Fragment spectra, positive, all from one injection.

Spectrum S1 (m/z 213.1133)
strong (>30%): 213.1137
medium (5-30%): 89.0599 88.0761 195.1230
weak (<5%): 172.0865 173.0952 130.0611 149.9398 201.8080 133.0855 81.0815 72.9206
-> Ion formula C12H13N4+; adduct and structure open. This ion alone may not settle the call. tR 6.7 min.

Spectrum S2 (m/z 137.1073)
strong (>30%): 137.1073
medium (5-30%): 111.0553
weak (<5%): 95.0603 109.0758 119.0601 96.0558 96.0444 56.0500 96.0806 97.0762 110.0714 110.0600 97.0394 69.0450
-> Ion formula C8H13N2+; adduct and structure open. tR 6.7 min.

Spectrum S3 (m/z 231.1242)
strong (>30%): 231.1235 [precursor] 162.9978
medium (5-30%): 148.0871 [C8H10N3+ loss of C4H5NO] 90.9767 149.0711 [C8H9N2O+ loss of C4H6N2] 190.0970 [C10H12N3O+ loss of C2H3N] 189.1139 [C10H13N4+ loss of C2H2O] 150.0658 [C7H8N3O+ loss of C5H7N] 107.0601 [C6H7N2+] 104.0082 184.8887
weak (<5%): 87.9771 82.0651 [C5H8N+] 165.9622
-> Ion formula C12H15N4O+; adduct and structure open. A better scan would help confirm this. tR 6.9 min.

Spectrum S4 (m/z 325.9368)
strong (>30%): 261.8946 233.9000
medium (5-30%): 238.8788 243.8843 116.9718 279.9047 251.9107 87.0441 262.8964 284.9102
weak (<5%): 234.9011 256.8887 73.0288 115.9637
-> Likely inorganic or metal-containing ion. tR 6.6 min.

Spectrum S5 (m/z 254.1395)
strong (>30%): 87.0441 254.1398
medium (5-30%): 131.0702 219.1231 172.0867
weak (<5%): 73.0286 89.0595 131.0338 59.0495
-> Formula candidates: C13H20NO4+ (68% of fragment height). Fragments with one fitting formula: 87.0441 C4H7O2+. tR 6.7 min.

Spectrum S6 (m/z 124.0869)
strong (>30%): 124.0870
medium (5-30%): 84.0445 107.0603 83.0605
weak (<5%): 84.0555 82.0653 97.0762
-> Ion formula C6H10N3+; adduct and structure open. tR 6.7 min.

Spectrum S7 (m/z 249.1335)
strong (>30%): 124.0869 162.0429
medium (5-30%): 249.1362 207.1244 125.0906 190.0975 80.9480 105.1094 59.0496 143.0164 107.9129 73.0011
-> Formula candidates: C12H17N4O2+ (64% of fragment height). Neutral losses: C2H2O to 207.1244. Fragments with one fitting formula: 59.0496 C3H7O+. tR 6.9 min.

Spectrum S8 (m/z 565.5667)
strong (>30%): 282.2785 [C18H36NO+] 310.3093 [C20H40NO+] 309.3246 [C20H41N2+]
medium (5-30%): 281.2950 [C18H37N2+] 327.3361 [C20H43N2O+] 299.3053 [C18H39N2O+] 89.0598 311.3130
weak (<5%): 282.3058 565.5708 [precursor] 283.2812 280.8600 89.0291 466.5272
-> [M+H]+ of C36H72N2O2; probably N-[2-(hexadecanoylamino)ethyl]octadecanamide, CCCCCCCCCCCCCCCCCC(=O)NCCNC(=O)CCCCCCCCCCCCCCC or a near isomer. Class: Fatty Acyls. tR 6.6 min.
Ranked candidates for C36H72N2O2 [M+H]+: N-[2-(hexadecanoylamino)ethyl]octadecanamide, CCCCCCCCCCCCCCCCCC(=O)NCCNC(=O)CCCCCCCCCCCCCCC 73%; none of these 27%

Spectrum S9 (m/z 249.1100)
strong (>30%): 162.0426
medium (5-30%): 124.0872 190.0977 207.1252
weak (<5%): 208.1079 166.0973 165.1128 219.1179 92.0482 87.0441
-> No annotation. tR 6.5 min.

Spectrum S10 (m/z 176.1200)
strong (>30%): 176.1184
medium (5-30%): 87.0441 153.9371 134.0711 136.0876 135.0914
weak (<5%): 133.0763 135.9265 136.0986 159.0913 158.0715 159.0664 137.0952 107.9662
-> C10H14N3+; most likely C10H13N3 as [M+H]+. No structure assigned. tR 6.8 min.

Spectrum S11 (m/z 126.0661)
strong (>30%): 126.0662 [precursor]
medium (5-30%): 84.0445 [C4H6NO+ loss of CH2N2]
weak (<5%): 85.0397 [C3H5N2O+ loss of C2H3N] 84.0555 [C3H6N3+ loss of C2H2O] 85.0285 85.0475 107.0604 83.0607 [C4H7N2+ loss of HNCO]
-> [M+H]+ of C5H7N3O; best candidate, uncertain: 2-amino-4-hydroxy-6-methylpyrimidine, Cc1cc(O)nc(N)n1. tR 6.7 min.
Ranked candidates for C5H7N3O [M+H]+: 2-amino-4-hydroxy-6-methylpyrimidine, Cc1cc(O)nc(N)n1 70%; none of these 30%

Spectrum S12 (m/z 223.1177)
strong (>30%): 73.0287 [C3H5O2+] 89.0597 [C4H9O2+]
medium (5-30%): 133.0862 [C6H13O3+ loss of C3H6O3] 164.0815 195.1227 [C8H19O5+ loss of CO] 155.9750 200.9728 223.1199 [precursor]
weak (<5%): 163.0872 141.9583 177.9549 178.0973 159.0730
-> [M+H]+ of C9H18O6; best candidate, uncertain: 2-[2-[2-(2-hydroxyethoxy)ethoxy]ethoxy]ethyl formate, O=COCCOCCOCCOCCO. tR 6.7 min.
Ranked candidates for C9H18O6 [M+H]+: 2-[2-[2-(2-hydroxyethoxy)ethoxy]ethoxy]ethyl formate, O=COCCOCCOCCOCCO 53%; none of these 47%

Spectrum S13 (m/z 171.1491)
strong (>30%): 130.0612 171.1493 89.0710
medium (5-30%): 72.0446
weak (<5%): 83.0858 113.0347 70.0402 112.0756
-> C9H19N2O+; most likely C9H18N2O as [M+H]+. No structure assigned. Some main peaks are unassigned, so the spectrum may be mixed. tR 6.7 min.

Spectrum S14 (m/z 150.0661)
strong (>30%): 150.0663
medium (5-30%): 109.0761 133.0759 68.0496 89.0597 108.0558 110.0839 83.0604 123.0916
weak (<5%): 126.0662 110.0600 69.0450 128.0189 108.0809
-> Tentative composition C7H8N3O+. tR 6.7 min.

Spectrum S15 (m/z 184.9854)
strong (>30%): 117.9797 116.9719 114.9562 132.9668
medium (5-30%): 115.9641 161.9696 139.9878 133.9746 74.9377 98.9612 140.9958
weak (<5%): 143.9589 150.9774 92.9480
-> Likely inorganic or metal-containing ion. tR 6.6 min.

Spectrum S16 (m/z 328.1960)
strong (>30%): 89.0597 [C4H9O2+] 133.0858 [C6H13O3+] 73.0286 [C3H5O2+] 283.1748 [C12H27O7+ loss of CH3NO] 263.8900
medium (5-30%): 90.9764 177.1121 [C8H17O4+] 235.8948 311.1701 [C13H27O8+ loss of NH3]
weak (<5%): 240.8740 118.9676 236.8950 158.9638 134.0892
-> [M+NH4]+ of C13H26O8, probably O=COCCOCCOCCOCCOCCOCCO. tR 6.7 min.
Ranked candidates for C13H26O8 [M+NH4]+: O=COCCOCCOCCOCCOCCOCCO 73%; none of these 27%

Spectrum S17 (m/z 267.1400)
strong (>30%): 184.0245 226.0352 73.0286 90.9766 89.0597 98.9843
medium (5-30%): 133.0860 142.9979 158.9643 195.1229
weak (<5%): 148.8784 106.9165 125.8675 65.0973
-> Fragments with one fitting formula: 89.0597 C4H9O2+, 73.0286 C3H5O2+. Commonly read as 89.0597 (polyethylene glycol unit), though other structures fit. tR 6.8 min.

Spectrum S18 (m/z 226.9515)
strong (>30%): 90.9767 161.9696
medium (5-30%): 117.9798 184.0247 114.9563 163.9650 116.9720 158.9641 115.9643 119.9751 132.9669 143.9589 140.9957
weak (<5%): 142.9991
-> Likely inorganic or metal-containing ion. tR 6.9 min.

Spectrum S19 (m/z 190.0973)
strong (>30%): 190.0963 [precursor]
medium (5-30%): 107.0603 [C6H7N2+ loss of C4H5NO] 125.0709 [C6H9N2O+ loss of C4H3N] 73.0287 104.0082 148.0868 [C8H10N3+ loss of C2H2O] 84.0445 [C4H6NO+] 87.9770 118.0862 149.0828 [C9H11NO+•] 172.0875 [C10H10N3+ loss of H2O]
weak (<5%): 123.9726 173.0828 66.0344 [C4H4N+]
-> Tentative composition C10H12N3O+. tR 6.7 min.
Ranked candidates for C10H11N3O [M+H]+: Cc1cc(C)n2c(=O)cc(C)nc2n1 (in silico) 11%; none of these 89%

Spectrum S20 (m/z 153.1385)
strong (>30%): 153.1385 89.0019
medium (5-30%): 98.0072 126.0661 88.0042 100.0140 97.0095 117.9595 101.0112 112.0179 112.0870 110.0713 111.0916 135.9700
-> Tentative composition C9H17N2+. A better scan would help confirm this. tR 6.7 min.

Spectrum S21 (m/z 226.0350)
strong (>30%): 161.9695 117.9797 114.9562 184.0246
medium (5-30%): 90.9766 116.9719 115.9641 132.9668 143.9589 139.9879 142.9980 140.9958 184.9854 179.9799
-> Likely inorganic or metal-containing ion. tR 6.8 min.

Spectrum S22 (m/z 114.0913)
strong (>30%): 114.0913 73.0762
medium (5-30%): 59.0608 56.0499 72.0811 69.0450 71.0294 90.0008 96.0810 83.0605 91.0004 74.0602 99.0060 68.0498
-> C6H12NO+; most likely C6H11NO as [M+H]+. No structure assigned. tR 6.7 min.

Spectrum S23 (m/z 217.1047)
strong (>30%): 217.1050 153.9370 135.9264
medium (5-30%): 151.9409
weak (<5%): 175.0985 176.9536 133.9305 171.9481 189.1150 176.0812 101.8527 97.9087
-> Likely inorganic or metal-containing ion. tR 6.7 min.

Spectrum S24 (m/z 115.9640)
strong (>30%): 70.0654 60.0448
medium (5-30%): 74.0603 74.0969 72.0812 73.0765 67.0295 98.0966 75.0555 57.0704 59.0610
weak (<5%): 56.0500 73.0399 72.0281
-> Unassigned. tR 6.5 min.

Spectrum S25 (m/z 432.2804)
strong (>30%): 89.0598 [C4H9O2+] 133.0860 [C6H13O3+]
medium (5-30%): 177.1123 [C8H17O4+] 415.2534 [C18H39O10+ loss of NH3] 87.0441 [C4H7O2+]
-> [M+NH4]+ of C18H38O10, probably Nonaethylene glycol, OCCOCCOCCOCCOCCOCCOCCOCCOCCO. tR 6.8 min.
Ranked candidates for C18H38O10 [M+NH4]+: Nonaethylene glycol, OCCOCCOCCOCCOCCOCCOCCOCCOCCO 88%; none of these 12%

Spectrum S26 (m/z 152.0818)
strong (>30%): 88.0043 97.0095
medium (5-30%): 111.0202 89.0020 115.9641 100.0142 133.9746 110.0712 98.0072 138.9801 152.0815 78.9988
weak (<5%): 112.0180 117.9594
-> Tentative composition C7H10N3O+. A better scan would help confirm this. Some main peaks are unassigned, so the spectrum may be mixed. tR 6.6 min.

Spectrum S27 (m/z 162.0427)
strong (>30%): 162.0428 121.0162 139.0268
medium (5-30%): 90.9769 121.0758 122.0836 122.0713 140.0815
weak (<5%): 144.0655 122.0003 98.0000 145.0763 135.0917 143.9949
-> No annotation. tR 7.0 min.

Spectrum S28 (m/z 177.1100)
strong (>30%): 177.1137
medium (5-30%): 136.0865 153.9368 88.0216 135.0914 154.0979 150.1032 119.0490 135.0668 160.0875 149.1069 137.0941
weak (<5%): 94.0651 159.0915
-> Fragments with one fitting formula: 94.0651 C6H8N+. tR 6.8 min.

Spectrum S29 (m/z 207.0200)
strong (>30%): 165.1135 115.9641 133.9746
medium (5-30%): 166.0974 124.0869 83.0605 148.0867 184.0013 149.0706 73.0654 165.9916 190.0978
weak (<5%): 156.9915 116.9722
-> No annotation. tR 6.6 min.

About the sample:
Mass spectrometer: Q Exactive
Study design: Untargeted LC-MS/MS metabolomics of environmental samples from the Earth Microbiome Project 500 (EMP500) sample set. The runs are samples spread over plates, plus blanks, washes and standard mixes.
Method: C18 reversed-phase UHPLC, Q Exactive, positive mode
Run type: blank
Data set: EMP 500 Metabolomics
